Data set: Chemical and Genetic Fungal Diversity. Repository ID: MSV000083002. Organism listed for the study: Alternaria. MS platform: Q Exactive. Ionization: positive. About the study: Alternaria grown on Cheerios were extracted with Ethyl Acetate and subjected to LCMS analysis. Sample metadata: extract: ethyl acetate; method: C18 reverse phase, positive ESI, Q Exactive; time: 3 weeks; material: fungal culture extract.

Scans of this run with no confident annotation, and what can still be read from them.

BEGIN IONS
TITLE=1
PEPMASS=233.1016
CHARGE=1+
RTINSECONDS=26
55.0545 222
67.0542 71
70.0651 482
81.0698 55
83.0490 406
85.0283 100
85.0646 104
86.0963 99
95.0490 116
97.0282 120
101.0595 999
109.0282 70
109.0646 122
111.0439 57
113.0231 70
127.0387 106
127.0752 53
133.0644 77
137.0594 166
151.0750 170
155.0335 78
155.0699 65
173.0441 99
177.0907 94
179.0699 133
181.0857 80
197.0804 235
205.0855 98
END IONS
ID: Losses from the precursor: 2 H2O to 197.0804, 3 H2O to 179.0699, C5H8O4 to 101.0595. Low-mass fragments fit 173.0441 C7H9O5+, 155.0699 C8H11O3+, 127.0752 C7H11O2+, 127.0387 C6H7O3+, 113.0231 C5H5O3+, 111.0439 C6H7O2+, 109.0646 C7H9O+, 101.0595 C5H9O2+, 97.0282 C5H5O2+, 95.0490 C6H7O+, 86.0963 C5H12N+, 85.0646 C5H9O+, 85.0283 C4H5O2+, 83.0490 C5H7O+, 81.0698 C6H9+, 70.0651 C4H8N+, 67.0542 C5H7+, 55.0545 C4H7+.

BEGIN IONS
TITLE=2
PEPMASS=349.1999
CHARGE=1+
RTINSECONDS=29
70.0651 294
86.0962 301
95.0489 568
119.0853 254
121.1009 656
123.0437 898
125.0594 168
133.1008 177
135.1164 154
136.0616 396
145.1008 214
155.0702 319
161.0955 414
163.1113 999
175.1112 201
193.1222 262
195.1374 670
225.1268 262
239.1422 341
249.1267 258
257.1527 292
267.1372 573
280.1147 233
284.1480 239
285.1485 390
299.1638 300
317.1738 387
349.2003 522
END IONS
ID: Losses from the precursor: CH4O to 317.1738. Low-mass fragments fit 163.1113 C11H15O+, 155.0702 C8H11O3+, 145.1008 C11H13+, 136.0616 C5H6N5+, 135.1164 C10H15+, 133.1008 C10H13+, 125.0594 C7H9O2+, 123.0437 C7H7O2+, 121.1009 C9H13+, 119.0853 C9H11+, 95.0489 C6H7O+, 86.0962 C5H12N+, 70.0651 C4H8N+.

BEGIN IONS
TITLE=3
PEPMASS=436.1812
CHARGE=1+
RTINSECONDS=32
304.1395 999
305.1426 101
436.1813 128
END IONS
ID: Losses from the precursor: C5H8O4 to 304.1395. Candidate ion formulas, none certain: C19H34NO6S2+ 0.09.
